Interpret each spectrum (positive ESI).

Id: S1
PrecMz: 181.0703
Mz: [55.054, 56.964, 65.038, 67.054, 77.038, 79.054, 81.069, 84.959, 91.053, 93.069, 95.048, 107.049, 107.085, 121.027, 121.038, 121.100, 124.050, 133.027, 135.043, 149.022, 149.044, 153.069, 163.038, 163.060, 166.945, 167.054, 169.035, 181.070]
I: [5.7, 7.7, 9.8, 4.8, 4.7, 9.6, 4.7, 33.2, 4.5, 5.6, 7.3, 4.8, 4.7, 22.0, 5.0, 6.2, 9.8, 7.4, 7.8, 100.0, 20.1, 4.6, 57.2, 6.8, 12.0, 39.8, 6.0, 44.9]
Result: Mass differences fit CH4O to 149.044. Likely formula C7H8N4O2 ([M+H]+, ion C7H9N4O2+). Retention 1.9 min.

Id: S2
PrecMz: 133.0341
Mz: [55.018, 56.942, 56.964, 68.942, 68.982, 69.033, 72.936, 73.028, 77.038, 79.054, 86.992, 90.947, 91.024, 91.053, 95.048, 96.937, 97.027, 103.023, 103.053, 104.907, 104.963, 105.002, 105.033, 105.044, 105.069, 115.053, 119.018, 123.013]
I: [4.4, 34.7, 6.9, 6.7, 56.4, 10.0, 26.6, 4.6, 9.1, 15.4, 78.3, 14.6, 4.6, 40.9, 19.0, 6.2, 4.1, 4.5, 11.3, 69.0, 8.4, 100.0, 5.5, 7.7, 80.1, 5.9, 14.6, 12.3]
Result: Reads as magnesium adduct ion (MgC3H9O4+). (p = 0.97). Retention 1.9 min.

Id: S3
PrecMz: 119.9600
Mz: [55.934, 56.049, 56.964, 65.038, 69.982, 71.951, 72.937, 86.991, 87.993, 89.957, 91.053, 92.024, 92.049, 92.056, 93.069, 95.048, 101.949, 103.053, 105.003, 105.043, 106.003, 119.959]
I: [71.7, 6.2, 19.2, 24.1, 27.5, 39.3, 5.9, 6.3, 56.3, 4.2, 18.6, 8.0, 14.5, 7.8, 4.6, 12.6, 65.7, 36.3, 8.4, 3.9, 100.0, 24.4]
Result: Mass differences fit H2O to 101.949. No formula scored well. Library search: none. Retention 1.9 min.

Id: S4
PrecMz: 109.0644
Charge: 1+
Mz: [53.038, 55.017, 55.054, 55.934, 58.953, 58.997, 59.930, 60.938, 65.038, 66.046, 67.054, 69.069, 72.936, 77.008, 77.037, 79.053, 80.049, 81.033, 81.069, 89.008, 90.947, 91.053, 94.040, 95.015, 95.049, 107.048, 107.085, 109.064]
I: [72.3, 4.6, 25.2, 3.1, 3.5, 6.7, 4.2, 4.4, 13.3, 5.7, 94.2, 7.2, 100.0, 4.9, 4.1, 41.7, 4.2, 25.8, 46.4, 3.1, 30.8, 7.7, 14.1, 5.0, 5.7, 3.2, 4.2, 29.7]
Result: Mass differences fit CO to 81.069, C2H4 to 81.033, CH2O to 79.053, C2H2O to 67.054. Likely formula C7H8O ([M+H]+, ion C7H9O+). (p = 0.86). Retention 1.9 min.

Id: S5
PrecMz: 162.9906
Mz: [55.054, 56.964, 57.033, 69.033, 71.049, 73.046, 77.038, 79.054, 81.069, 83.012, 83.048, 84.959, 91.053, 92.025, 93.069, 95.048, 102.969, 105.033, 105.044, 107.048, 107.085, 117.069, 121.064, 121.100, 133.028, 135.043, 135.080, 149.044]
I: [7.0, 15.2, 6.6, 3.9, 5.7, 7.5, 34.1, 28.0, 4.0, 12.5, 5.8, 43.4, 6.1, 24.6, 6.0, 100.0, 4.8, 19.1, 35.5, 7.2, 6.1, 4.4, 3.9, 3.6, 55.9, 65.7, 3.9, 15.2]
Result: Reads as calcium adduct ion (CaC3H7O5+). (p = 0.51). Retention 2.1 min.

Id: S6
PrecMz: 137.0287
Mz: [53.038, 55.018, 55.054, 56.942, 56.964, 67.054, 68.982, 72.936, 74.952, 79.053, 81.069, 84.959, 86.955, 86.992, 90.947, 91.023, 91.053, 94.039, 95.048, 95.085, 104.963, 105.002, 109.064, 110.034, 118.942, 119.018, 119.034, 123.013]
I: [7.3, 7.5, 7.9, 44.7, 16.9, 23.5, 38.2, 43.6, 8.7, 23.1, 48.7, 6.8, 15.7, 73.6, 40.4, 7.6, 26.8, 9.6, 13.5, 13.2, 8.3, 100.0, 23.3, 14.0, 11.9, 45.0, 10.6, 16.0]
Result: Mass differences fit H2O to 119.018, CH4O to 105.002. Small ions: 91.053 C7H7+. Possible markers: 91.053 (benzyl or tropylium). No formula scored well. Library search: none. Retention 2.1 min.

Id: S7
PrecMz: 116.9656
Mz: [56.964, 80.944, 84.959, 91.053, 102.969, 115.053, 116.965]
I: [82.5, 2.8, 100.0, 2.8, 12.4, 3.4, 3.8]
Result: Likely inorganic or metal-containing ion. (p = 0.80). Retention 2.2 min.

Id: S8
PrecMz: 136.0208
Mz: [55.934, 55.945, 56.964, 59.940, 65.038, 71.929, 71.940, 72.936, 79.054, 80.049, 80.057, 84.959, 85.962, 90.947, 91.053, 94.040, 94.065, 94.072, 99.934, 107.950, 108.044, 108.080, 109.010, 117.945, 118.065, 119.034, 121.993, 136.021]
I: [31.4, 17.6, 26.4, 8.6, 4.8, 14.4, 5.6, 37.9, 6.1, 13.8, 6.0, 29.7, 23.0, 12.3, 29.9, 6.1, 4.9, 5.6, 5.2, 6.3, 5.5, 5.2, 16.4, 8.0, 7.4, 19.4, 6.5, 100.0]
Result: Mass differences fit HCN to 109.010. Tentative composition C7H6NS+. This spectrum alone may not be enough to confirm it. Much of the strong signal is not assigned to this ion. Retention 2.3 min.

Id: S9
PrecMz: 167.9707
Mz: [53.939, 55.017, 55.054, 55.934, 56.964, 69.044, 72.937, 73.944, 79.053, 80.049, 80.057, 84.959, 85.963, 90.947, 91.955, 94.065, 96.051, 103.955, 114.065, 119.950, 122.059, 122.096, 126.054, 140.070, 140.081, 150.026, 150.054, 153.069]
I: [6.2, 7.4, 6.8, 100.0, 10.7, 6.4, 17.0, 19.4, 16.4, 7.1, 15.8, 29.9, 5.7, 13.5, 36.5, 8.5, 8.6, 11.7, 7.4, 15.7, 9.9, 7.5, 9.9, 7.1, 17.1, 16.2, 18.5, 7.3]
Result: Likely inorganic or metal-containing ion. (p = 0.80). Retention 2.3 min.

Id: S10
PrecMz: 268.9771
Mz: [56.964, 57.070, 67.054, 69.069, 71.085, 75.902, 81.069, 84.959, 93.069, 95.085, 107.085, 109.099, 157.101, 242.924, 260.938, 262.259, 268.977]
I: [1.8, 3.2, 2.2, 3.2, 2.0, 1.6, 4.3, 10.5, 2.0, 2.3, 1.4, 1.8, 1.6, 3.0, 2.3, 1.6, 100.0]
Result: Small ions: 67.054 C5H7+, 57.070 C4H9+. No formula scored well. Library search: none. Retention 2.4 min.

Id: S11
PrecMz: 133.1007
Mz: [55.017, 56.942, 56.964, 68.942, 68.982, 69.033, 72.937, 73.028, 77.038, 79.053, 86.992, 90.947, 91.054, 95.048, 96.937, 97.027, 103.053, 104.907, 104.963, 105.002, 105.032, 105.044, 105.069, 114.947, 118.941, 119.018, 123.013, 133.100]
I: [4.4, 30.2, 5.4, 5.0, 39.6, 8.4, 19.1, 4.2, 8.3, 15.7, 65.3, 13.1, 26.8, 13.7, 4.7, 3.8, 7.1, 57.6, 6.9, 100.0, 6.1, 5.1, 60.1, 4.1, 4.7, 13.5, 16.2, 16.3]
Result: Mass differences fit C2H4 to 105.069, C3H6 to 91.054. Tentative composition C10H13+. A better scan would help confirm this. Much of the strong signal is not assigned to this ion. Retention 2.4 min.

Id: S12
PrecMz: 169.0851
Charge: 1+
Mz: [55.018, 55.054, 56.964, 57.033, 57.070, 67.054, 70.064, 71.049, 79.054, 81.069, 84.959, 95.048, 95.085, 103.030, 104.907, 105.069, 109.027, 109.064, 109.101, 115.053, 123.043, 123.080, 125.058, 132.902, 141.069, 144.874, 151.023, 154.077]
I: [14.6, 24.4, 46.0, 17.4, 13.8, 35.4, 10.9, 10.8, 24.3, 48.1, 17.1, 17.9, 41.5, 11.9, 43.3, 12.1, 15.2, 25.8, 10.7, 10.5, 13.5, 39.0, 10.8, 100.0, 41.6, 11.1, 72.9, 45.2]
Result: Mass differences fit CH2O2 to 123.080, C2H6O to 123.043, C2H4O2 to 109.064, C2H2O3 to 95.085. Small ions: 123.080 C8H11O+, 109.064 C7H9O+, 95.085 C7H11+, 95.048 C6H7O+, 81.069 C6H9+, 79.054 C6H7+, 67.054 C5H7+, 55.054 C4H7+. No formula scored well. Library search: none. Retention 2.5 min.

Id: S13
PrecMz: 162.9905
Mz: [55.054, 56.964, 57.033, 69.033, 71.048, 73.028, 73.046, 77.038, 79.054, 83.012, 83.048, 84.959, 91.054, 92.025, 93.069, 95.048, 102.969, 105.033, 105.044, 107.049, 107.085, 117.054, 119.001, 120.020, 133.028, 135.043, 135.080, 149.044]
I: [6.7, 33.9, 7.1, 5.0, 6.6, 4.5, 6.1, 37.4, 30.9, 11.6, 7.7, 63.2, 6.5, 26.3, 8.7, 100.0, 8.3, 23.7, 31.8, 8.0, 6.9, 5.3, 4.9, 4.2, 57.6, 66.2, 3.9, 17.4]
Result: Reads as calcium adduct ion (CaC3H7O5+). (p = 0.51). Retention 2.5 min.

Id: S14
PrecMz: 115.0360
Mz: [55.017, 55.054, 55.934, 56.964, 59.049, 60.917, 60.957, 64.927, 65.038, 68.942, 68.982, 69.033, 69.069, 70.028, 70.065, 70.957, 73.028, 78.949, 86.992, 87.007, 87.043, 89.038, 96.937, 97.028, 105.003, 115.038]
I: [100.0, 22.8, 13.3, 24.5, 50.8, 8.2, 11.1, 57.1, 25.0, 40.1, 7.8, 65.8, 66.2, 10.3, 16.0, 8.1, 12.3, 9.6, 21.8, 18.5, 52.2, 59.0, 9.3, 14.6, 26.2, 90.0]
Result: Small ions: 73.028 C3H5O2+, 70.028 C3H4NO+, 59.049 C3H7O+. No formula scored well. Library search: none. Retention 2.5 min.

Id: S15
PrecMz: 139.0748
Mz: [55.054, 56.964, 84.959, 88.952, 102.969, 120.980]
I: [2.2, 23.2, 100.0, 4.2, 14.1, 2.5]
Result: Tentative composition C8H11O2+. Much of the strong signal is not assigned to this ion. Retention 2.6 min.

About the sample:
Instrument: Orbitrap Fusion Lumos
Study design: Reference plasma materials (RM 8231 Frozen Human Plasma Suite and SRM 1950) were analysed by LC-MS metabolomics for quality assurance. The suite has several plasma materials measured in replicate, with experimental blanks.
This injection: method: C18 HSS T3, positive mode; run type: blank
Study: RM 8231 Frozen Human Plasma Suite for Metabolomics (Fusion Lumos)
